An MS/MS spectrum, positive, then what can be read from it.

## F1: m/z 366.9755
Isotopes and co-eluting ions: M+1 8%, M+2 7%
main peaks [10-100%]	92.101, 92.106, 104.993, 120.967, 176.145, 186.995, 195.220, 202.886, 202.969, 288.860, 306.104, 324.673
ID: Reads as inorganic or metal-containing ion. (p = 0.80). Elutes at 29 s. CE 30.

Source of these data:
Organism: Homo sapiens
MS platform: Thermo Q Exactive Orbitrap
Sample metadata: strain: A375; method: positive ion mode, C18 reversed phase; extract: methanol; material: melanoma cells; chromatography: Reversed phase; Phenomenex Kinetex C18 (30 x 2.1mm,1.7 um)
Study: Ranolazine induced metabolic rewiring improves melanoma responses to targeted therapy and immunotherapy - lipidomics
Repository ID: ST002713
